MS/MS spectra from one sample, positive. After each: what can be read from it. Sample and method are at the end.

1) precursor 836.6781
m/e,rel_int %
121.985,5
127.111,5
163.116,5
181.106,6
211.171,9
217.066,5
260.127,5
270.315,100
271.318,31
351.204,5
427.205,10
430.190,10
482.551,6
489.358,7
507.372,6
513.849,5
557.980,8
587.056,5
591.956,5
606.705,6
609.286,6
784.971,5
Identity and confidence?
Tentative composition C53H90NO6+. Estimated probability 0.56. It comes off at 6.5 min.
Peak formulas, by exact mass: 127.111 C8H15O+; 181.106 C7H17O5+; 211.171 C13H23O2+; 217.066 C16H9O+; 260.127 C15H18NO3+; 270.315 C18H40N+; 489.358 C30H49O5+; 507.372 C30H51O6+

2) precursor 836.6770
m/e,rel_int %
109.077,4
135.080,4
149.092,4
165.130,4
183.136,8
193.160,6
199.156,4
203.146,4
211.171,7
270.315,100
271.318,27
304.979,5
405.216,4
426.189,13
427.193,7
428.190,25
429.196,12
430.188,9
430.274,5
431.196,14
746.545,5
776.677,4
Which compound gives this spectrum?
Tentative composition C53H90NO6+. Estimated probability 0.58. It comes off at 6.5 min.
Peak formulas, by exact mass: 135.080 C9H11O+; 183.136 C11H19O2+; 193.160 C13H21O+; 211.171 C13H23O2+; 270.315 C18H40N+; 430.274 C29H36NO2+

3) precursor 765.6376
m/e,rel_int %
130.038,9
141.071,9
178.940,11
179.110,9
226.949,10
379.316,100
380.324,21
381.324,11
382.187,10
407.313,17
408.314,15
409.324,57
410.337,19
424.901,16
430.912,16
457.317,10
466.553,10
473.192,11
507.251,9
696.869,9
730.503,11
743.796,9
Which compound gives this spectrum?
Tentative composition C50H85O5+. It comes off at 9.3 min.

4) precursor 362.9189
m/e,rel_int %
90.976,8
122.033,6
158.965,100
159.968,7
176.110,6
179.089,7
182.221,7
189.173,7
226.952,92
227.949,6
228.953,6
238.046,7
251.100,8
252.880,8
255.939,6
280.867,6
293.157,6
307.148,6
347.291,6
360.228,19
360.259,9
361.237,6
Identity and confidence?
Reads as inorganic or metal-containing ion. Estimated probability 0.80. It comes off at 10.8 min.

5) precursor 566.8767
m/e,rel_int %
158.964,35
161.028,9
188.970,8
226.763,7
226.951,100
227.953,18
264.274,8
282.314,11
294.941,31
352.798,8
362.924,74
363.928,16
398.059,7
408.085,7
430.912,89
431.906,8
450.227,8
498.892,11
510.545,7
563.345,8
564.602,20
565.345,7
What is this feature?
Reads as inorganic or metal-containing ion. Estimated probability 0.80. It comes off at 11.3 min.

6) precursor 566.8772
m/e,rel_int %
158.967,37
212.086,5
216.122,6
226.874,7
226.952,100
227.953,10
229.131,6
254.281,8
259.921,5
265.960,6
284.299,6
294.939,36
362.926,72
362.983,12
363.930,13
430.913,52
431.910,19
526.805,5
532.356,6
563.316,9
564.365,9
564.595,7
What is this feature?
Reads as inorganic or metal-containing ion. Estimated probability 0.80. It comes off at 11.3 min.

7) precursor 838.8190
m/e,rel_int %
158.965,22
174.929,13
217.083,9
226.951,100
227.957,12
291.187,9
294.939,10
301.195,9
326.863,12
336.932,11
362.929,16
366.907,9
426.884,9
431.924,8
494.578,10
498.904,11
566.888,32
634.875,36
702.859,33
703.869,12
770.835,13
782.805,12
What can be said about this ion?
Probably not a sample metabolite as such: salt cluster ion, C9H11N2O25Na11K+. This scan alone may not settle the call. Estimated probability 0.69. It comes off at 11.5 min.

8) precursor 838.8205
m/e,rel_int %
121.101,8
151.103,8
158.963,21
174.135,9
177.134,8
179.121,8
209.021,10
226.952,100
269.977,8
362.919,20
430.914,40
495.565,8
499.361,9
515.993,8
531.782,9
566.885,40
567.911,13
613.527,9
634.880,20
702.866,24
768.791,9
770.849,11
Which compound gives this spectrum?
Probably not a sample metabolite as such: salt cluster ion, C9H11N2O25Na11K+. This scan alone may not settle the call. Estimated probability 0.65. It comes off at 11.5 min.

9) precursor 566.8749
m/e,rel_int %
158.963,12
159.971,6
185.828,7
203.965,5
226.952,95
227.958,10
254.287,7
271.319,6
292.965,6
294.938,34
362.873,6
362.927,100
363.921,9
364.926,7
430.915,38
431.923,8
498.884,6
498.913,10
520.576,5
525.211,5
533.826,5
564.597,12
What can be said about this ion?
Reads as inorganic or metal-containing ion. This scan alone may not settle the call. Estimated probability 0.64. It comes off at 11.8 min.

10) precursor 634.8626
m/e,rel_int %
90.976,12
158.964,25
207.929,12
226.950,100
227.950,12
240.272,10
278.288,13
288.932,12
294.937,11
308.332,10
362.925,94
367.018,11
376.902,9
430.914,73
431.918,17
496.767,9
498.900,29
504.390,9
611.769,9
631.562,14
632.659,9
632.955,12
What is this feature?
Reads as inorganic or metal-containing ion. Estimated probability 0.80. It comes off at 12.5 min.

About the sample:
Source: Cyanobacteria
Instrument: maXis
Preparation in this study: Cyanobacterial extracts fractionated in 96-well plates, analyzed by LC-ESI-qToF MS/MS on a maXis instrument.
Method: LC-ESI-qToF MS/MS, maXis
Dataset: Cyanobacteria
MassIVE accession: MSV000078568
